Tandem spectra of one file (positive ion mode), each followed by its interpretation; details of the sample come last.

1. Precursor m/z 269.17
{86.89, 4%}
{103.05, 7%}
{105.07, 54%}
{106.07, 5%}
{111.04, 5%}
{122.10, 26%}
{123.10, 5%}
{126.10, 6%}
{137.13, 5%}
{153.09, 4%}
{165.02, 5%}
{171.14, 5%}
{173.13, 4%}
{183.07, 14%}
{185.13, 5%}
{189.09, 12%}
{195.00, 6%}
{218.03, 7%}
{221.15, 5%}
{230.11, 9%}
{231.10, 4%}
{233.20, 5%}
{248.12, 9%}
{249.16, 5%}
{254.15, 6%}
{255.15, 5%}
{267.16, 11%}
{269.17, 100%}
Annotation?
C17H21N2O+; most likely C17H20N2O as [M+H]+. No structure assigned. Confidence 0.78. It comes off at 3.3 min.
Chance of each structure for C17H20N2O [M+H]+: 1,3-Diphenethylurea, O=C(NCCc1ccccc1)NCCc1ccccc1, p=21%; not listed, p=79%

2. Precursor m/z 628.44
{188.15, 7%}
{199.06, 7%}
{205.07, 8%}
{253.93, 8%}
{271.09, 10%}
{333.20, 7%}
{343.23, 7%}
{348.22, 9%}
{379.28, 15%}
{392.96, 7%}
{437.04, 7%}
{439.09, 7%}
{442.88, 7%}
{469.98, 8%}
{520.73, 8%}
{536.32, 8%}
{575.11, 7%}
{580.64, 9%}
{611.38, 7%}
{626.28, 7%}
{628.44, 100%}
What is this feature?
Ion formula C33H59N5NaO5+; adduct and structure open. Another ion of the same compound would help confirm this. It comes off at 4.7 min.

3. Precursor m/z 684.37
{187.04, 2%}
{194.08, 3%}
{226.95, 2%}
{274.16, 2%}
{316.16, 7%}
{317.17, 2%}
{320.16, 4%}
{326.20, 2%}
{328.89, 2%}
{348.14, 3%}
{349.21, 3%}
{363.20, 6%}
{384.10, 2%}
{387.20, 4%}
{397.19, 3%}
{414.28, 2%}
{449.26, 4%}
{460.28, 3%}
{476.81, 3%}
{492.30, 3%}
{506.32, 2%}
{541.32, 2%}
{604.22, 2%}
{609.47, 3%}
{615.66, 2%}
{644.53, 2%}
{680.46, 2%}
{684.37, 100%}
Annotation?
[M+Na]+ of C37H51N5O6; a weak lead is Dragomabin, C#CCCCCC(C)C(=O)N(C)C(Cc1ccccc1)C(=O)NC(C)C(=O)N(C)C(C)C(=O)N(C)C(Cc1ccc(OC)cc1)C(N)=O or something close to it. Confidence 0.68. It comes off at 3.7 min.
Chance of each structure for C37H51N5O6 [M+Na]+: Dragomabin, C#CCCCCC(C)C(=O)N(C)C(Cc1ccccc1)C(=O)NC(C)C(=O)N(C)C(C)C(=O)N(C)C(Cc1ccc(OC)cc1)C(N)=O, p=68%; not listed, p=32%

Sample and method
Organism or sample type: Cyanobacteria
Mass spectrometer: maXis
Preparation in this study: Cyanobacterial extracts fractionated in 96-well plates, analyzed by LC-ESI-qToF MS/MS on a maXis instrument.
Method: LC-ESI-qToF MS/MS, maXis
Dataset: Cyanobacteria
